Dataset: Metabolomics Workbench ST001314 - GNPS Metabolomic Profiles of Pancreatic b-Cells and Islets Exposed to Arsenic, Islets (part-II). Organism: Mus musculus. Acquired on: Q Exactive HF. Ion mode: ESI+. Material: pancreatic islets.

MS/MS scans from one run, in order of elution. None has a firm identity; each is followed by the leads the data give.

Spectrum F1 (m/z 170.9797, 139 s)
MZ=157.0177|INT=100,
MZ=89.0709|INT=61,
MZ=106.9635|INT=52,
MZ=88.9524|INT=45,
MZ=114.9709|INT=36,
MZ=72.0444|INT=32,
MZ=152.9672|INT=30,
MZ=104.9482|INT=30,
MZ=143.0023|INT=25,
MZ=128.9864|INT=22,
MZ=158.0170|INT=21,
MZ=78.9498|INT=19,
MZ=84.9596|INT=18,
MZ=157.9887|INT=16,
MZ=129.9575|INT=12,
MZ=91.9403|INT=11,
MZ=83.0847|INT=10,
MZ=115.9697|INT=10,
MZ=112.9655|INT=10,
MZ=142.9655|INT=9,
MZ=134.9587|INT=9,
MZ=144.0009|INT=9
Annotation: Reads as inorganic or metal-containing ion. (p = 0.80)

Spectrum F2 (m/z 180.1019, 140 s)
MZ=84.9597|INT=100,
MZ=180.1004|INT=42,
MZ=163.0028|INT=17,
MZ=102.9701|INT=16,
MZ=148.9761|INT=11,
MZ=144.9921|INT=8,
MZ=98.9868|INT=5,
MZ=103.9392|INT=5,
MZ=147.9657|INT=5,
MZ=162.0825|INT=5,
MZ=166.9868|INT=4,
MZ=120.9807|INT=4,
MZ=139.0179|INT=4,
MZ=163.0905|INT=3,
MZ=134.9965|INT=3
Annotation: Best ion formula, uncertain: C10H14NO2+. Another ion of the same compound would help confirm this. Much of the strong signal is not assigned to this ion.

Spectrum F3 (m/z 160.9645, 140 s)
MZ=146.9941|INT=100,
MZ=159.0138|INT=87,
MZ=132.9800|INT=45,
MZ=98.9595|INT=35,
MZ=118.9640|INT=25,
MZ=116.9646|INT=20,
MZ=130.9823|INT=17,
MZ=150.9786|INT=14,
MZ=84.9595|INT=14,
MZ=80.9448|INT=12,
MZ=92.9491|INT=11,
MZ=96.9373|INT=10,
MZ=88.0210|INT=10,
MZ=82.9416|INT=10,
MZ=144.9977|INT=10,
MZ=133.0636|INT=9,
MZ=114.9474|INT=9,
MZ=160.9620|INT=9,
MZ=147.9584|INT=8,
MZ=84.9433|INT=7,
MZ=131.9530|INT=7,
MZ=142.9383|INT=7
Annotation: Reads as inorganic or metal-containing ion. (p = 0.80)
